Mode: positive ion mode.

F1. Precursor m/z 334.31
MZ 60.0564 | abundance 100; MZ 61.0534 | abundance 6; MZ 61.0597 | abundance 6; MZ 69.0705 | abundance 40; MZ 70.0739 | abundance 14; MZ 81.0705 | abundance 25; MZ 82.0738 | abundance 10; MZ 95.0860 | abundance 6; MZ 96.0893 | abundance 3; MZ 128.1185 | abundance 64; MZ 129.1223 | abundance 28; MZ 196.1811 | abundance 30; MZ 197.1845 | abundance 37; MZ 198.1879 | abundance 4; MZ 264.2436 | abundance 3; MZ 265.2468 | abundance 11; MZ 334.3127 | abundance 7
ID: Small ions: 95.0860 C7H11+, 81.0705 C6H9+, 69.0705 C5H9+. No confident formula. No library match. It comes off at 5.2 min.

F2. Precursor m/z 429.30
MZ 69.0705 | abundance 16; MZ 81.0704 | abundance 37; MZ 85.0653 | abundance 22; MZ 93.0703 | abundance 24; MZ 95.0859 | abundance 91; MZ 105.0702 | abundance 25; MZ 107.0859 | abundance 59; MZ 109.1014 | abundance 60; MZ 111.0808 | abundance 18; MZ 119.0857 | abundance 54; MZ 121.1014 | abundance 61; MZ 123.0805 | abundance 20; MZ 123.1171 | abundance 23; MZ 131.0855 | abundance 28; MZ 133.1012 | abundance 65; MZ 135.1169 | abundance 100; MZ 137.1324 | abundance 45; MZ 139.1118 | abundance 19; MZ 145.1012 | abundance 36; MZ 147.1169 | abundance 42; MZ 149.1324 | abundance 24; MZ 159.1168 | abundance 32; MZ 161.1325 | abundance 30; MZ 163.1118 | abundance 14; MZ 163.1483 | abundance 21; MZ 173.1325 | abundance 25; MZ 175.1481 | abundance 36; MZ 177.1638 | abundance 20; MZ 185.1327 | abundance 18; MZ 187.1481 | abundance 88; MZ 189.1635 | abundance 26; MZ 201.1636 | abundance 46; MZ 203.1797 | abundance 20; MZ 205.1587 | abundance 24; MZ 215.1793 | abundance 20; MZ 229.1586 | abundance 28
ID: Small ions: 173.1325 C13H17+, 163.1483 C12H19+, 137.1324 C10H17+, 131.0855 C10H11+, 119.0857 C9H11+, 109.1014 C8H13+, 107.0859 C8H11+, 105.0702 C8H9+, 95.0859 C7H11+, 93.0703 C7H9+, 81.0704 C6H9+, 69.0705 C5H9+. No confident formula. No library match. It comes off at 5.3 min.

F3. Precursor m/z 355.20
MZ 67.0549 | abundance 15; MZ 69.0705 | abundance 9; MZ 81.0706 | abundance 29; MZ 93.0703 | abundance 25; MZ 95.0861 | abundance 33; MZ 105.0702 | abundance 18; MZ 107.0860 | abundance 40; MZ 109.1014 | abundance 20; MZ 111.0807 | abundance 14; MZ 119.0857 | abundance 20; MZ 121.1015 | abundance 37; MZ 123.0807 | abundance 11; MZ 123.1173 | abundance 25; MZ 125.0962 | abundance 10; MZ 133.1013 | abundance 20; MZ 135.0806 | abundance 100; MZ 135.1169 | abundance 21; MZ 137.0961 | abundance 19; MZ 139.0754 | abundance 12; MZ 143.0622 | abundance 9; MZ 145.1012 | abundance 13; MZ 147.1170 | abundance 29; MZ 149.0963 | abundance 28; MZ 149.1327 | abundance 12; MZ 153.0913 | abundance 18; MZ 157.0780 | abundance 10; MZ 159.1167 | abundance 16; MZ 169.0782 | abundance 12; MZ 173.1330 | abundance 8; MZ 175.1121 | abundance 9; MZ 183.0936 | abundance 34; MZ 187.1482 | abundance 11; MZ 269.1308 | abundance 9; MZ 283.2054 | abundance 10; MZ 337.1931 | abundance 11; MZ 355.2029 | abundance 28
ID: Small ions: 173.1330 C13H17+, 119.0857 C9H11+, 109.1014 C8H13+, 107.0860 C8H11+, 105.0702 C8H9+, 95.0861 C7H11+, 93.0703 C7H9+, 81.0706 C6H9+, 69.0705 C5H9+, 67.0549 C5H7+. No confident formula. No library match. It comes off at 5.3 min.

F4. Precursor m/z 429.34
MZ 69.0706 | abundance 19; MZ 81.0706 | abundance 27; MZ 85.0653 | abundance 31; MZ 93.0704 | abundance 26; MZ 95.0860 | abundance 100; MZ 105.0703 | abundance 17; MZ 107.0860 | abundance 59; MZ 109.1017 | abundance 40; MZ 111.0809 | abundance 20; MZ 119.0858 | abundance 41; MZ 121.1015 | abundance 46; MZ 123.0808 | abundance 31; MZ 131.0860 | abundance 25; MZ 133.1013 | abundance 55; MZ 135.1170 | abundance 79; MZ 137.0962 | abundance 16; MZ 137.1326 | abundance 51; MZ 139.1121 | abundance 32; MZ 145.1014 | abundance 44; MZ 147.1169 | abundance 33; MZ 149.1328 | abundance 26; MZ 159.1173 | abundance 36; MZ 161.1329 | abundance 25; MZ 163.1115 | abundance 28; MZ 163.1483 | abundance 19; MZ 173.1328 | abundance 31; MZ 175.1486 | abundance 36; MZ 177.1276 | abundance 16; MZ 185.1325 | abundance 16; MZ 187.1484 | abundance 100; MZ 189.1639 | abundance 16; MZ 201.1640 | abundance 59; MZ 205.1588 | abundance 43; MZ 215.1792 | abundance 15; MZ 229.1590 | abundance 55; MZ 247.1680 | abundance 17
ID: Small ions: 173.1328 C13H17+, 163.1483 C12H19+, 137.1326 C10H17+, 131.0860 C10H11+, 119.0858 C9H11+, 109.1017 C8H13+, 107.0860 C8H11+, 105.0703 C8H9+, 95.0860 C7H11+, 93.0704 C7H9+, 81.0706 C6H9+, 69.0706 C5H9+. No confident formula. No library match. It comes off at 5.3 min.

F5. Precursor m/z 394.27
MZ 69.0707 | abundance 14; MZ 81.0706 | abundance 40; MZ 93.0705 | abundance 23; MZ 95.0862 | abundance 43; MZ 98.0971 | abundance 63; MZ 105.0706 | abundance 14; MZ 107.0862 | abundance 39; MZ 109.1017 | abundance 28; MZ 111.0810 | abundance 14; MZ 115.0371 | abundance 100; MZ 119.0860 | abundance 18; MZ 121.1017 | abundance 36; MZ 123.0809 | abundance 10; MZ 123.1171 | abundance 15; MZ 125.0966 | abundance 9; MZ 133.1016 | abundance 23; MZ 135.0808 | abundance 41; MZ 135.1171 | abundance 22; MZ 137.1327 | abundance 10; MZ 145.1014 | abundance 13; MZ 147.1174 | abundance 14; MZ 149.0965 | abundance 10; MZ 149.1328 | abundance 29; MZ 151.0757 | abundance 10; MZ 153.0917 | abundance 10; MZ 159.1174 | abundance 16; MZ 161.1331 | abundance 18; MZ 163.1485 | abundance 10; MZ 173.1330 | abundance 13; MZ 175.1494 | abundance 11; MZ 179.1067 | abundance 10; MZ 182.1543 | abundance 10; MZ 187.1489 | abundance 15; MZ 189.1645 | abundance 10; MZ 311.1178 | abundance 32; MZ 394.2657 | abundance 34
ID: Small ions: 173.1330 C13H17+, 163.1485 C12H19+, 137.1327 C10H17+, 119.0860 C9H11+, 109.1017 C8H13+, 107.0862 C8H11+, 105.0706 C8H9+, 98.0971 C6H12N+, 95.0862 C7H11+, 93.0705 C7H9+, 81.0706 C6H9+, 69.0707 C5H9+. No confident formula. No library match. It comes off at 5.3 min.

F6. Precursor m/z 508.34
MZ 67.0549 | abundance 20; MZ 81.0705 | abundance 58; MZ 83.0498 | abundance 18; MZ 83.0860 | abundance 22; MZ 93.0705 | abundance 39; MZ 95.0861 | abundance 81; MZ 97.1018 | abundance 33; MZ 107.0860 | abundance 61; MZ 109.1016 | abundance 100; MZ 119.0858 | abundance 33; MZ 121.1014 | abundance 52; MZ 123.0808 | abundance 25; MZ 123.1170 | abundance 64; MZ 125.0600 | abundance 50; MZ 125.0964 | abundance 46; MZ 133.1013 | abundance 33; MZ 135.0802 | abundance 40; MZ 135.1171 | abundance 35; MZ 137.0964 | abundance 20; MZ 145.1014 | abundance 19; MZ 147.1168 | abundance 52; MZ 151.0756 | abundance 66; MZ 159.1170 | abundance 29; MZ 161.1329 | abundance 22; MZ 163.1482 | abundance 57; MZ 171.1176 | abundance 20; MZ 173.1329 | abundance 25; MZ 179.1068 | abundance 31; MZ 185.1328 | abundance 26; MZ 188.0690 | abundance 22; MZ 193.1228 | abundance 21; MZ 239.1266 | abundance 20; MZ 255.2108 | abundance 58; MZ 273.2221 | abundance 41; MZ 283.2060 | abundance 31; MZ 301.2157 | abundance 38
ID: Small ions: 173.1329 C13H17+, 171.1176 C13H15+, 163.1482 C12H19+, 119.0858 C9H11+, 109.1016 C8H13+, 107.0860 C8H11+, 97.1018 C7H13+, 95.0861 C7H11+, 93.0705 C7H9+, 83.0860 C6H11+, 83.0498 C5H7O+, 81.0705 C6H9+, 67.0549 C5H7+. No confident formula. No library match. It comes off at 5.3 min.

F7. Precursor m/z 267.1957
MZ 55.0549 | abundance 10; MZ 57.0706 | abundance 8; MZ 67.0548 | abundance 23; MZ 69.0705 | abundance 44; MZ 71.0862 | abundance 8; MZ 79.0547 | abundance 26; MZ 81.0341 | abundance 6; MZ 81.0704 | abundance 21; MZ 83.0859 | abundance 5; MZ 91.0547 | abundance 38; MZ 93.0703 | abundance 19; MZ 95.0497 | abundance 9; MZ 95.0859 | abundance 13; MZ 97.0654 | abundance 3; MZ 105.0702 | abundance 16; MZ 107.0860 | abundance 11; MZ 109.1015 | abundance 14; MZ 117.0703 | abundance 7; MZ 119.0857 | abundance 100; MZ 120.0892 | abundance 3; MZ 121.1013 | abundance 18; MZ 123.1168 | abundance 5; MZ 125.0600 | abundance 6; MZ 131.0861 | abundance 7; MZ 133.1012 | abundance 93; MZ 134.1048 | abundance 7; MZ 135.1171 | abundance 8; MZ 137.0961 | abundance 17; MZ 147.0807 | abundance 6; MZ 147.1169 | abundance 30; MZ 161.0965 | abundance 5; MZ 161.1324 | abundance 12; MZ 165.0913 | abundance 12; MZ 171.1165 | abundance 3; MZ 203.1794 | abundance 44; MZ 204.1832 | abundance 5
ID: Small ions: 119.0857 C9H11+, 109.1015 C8H13+, 107.0860 C8H11+, 105.0702 C8H9+, 95.0859 C7H11+, 93.0703 C7H9+, 91.0547 C7H7+, 83.0859 C6H11+, 81.0704 C6H9+, 81.0341 C5H5O+, 79.0547 C6H7+, 71.0862 C5H11+, 69.0705 C5H9+, 67.0548 C5H7+, 57.0706 C4H9+, 55.0549 C4H7+. No confident formula. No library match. It comes off at 5.3 min.

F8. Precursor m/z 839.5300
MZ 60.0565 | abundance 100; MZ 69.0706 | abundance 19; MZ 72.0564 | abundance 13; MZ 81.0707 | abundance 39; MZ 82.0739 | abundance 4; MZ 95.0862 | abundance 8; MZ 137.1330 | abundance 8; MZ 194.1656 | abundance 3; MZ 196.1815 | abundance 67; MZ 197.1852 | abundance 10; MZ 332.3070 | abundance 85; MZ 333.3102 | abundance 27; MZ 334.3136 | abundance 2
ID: Small ions: 137.1330 C10H17+, 95.0862 C7H11+, 81.0707 C6H9+, 69.0706 C5H9+. No confident formula. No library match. It comes off at 5.4 min.

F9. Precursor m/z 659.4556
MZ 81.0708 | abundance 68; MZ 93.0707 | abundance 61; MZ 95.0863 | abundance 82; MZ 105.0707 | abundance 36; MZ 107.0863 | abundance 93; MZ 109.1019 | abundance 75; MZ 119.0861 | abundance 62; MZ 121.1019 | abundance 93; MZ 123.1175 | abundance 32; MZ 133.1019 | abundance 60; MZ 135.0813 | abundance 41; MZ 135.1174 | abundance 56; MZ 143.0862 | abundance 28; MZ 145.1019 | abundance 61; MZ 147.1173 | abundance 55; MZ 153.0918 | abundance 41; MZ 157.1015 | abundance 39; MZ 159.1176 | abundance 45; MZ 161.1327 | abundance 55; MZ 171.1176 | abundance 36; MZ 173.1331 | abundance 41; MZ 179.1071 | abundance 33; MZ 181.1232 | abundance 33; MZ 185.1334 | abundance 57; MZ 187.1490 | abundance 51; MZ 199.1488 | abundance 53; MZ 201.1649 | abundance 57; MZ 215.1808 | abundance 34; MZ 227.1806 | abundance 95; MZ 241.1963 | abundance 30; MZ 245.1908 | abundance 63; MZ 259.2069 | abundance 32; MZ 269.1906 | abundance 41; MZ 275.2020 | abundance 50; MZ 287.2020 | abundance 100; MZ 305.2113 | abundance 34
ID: Small ions: 173.1331 C13H17+, 171.1176 C13H15+, 157.1015 C12H13+, 143.0862 C11H11+, 135.0813 C9H11O+, 119.0861 C9H11+, 109.1019 C8H13+, 107.0863 C8H11+, 105.0707 C8H9+, 95.0863 C7H11+, 93.0707 C7H9+, 81.0708 C6H9+. No confident formula. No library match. It comes off at 5.4 min.

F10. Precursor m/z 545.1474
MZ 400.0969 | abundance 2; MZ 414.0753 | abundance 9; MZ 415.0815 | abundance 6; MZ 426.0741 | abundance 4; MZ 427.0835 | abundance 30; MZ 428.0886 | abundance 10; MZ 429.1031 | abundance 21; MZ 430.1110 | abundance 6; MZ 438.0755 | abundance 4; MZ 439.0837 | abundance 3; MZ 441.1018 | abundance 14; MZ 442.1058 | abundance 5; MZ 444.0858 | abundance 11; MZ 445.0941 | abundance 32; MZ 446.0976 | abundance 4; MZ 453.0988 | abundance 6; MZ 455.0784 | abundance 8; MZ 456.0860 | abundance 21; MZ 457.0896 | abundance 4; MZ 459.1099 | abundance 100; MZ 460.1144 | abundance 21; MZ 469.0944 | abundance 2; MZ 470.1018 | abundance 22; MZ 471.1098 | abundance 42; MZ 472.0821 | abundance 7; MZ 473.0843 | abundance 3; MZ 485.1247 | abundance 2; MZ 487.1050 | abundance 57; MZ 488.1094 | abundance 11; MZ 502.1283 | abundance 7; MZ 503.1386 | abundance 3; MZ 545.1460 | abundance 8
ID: No confident formula. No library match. It comes off at 5.4 min.

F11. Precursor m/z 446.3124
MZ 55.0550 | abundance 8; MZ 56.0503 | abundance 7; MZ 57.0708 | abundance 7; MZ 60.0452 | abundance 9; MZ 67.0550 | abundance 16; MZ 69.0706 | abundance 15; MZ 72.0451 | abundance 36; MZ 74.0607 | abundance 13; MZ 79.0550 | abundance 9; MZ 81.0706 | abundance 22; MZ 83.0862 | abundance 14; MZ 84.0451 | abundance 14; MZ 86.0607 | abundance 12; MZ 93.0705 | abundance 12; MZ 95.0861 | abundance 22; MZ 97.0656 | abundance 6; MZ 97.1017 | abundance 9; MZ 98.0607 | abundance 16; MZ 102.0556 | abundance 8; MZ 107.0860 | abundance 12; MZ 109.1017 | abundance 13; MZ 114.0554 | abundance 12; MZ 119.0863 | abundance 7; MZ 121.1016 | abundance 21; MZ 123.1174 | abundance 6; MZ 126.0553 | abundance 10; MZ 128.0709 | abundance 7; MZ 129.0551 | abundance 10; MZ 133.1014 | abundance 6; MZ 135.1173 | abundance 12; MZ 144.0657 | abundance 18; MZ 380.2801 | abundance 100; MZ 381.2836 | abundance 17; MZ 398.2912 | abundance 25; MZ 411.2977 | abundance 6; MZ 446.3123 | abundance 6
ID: Small ions: 144.0657 C6H10NO3+, 119.0863 C9H11+, 114.0554 C5H8NO2+, 109.1017 C8H13+, 107.0860 C8H11+, 102.0556 C4H8NO2+, 97.1017 C7H13+, 97.0656 C6H9O+, 95.0861 C7H11+, 93.0705 C7H9+, 86.0607 C4H8NO+, 84.0451 C4H6NO+, 83.0862 C6H11+, 81.0706 C6H9+, 79.0550 C6H7+, 74.0607 C3H8NO+, 72.0451 C3H6NO+, 69.0706 C5H9+, 67.0550 C5H7+, 60.0452 C2H6NO+, 57.0708 C4H9+, 56.0503 C3H6N+, 55.0550 C4H7+. No confident formula. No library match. It comes off at 5.5 min.

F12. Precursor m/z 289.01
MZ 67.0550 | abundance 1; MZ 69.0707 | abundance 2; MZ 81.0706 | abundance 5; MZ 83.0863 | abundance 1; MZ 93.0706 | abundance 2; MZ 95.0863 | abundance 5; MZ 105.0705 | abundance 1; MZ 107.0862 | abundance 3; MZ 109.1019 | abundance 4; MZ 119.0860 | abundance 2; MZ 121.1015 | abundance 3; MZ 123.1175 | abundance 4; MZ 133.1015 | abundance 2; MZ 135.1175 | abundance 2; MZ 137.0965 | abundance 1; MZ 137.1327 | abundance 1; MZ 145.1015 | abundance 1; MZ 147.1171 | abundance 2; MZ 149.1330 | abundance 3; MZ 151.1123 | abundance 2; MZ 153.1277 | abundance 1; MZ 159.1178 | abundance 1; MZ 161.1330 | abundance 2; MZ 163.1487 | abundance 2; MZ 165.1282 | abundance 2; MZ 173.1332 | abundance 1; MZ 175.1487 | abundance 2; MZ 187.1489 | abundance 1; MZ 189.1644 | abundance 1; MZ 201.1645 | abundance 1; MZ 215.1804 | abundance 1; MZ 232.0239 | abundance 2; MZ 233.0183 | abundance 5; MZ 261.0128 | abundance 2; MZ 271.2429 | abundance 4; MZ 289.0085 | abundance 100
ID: Small ions: 105.0705 C8H9+, 93.0706 C7H9+, 83.0863 C6H11+, 81.0706 C6H9+, 69.0707 C5H9+, 67.0550 C5H7+. No confident formula. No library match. It comes off at 5.5 min.

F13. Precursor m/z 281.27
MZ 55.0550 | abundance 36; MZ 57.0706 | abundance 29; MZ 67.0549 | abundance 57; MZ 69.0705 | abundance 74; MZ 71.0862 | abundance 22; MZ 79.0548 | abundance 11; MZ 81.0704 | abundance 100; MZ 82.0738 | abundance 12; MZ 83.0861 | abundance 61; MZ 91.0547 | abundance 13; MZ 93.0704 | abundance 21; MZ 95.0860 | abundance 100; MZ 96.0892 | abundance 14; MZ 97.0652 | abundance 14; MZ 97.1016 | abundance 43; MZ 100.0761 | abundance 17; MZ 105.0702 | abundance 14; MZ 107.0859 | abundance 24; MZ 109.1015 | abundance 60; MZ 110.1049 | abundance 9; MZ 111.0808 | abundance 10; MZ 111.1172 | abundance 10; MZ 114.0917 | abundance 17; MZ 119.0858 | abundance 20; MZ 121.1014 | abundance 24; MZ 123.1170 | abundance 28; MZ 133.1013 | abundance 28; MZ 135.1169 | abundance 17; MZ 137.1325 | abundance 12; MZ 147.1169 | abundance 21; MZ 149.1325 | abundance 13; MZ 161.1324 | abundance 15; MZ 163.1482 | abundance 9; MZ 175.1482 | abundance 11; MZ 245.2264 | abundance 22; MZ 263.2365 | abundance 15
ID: Small ions: 81.0704 C6H9+, 79.0548 C6H7+, 71.0862 C5H11+, 69.0705 C5H9+, 67.0549 C5H7+, 57.0706 C4H9+, 55.0550 C4H7+. No confident formula. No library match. It comes off at 5.5 min.

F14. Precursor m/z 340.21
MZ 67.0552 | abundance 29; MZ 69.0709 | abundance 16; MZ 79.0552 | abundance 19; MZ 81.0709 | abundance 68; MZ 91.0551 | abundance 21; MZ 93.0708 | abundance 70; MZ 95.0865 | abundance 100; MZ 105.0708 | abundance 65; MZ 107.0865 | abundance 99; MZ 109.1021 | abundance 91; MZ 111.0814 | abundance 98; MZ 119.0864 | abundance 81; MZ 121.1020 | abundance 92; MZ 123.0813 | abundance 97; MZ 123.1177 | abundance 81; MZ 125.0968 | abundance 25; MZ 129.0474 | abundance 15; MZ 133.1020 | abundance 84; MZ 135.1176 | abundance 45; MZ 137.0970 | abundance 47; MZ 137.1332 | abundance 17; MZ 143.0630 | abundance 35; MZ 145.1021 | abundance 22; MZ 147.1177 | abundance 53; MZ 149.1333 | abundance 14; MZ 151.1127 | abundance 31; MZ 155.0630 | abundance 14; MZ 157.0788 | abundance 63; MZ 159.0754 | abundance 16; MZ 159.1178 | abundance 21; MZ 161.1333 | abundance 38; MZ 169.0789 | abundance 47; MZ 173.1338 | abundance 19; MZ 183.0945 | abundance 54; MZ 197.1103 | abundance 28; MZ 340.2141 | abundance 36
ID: Small ions: 173.1338 C13H17+, 137.1332 C10H17+, 137.0970 C9H13O+, 123.0813 C8H11O+, 119.0864 C9H11+, 111.0814 C7H11O+, 109.1021 C8H13+, 107.0865 C8H11+, 105.0708 C8H9+, 95.0865 C7H11+, 93.0708 C7H9+, 91.0551 C7H7+, 81.0709 C6H9+, 79.0552 C6H7+, 69.0709 C5H9+, 67.0552 C5H7+. No confident formula. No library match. It comes off at 5.6 min.

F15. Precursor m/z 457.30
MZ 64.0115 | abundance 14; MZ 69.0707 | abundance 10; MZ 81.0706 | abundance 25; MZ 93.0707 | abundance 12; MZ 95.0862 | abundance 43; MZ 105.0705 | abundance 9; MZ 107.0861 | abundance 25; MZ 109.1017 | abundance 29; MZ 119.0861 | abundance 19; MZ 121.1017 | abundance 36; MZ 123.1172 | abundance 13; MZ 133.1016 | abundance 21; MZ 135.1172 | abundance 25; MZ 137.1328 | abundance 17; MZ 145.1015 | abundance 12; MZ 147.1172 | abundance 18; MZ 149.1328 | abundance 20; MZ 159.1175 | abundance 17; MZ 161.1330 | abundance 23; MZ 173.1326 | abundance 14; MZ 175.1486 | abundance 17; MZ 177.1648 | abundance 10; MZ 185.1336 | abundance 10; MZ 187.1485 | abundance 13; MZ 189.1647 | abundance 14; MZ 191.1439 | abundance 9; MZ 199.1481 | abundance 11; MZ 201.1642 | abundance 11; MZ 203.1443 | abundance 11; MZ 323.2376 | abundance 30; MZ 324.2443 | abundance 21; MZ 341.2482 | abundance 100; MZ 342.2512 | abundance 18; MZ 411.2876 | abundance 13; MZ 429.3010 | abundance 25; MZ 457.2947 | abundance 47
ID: Small ions: 173.1326 C13H17+, 137.1328 C10H17+, 119.0861 C9H11+, 109.1017 C8H13+, 107.0861 C8H11+, 105.0705 C8H9+, 95.0862 C7H11+, 93.0707 C7H9+, 81.0706 C6H9+, 69.0707 C5H9+. No confident formula. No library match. It comes off at 5.6 min.

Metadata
Source: Euphorbiaceae
Acquired on: Q-Exactive Plus
Study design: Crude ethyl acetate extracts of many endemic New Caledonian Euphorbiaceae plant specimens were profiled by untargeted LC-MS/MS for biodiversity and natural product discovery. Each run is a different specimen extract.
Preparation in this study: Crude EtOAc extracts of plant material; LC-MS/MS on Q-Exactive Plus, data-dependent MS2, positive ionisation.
Material: plant crude extract
Extract: ethyl acetate
Setting: New Caledonia
Method: Q-Exactive Plus, ddMS2, positive mode
Data set: New Caledonian Euphorbiaceae part2
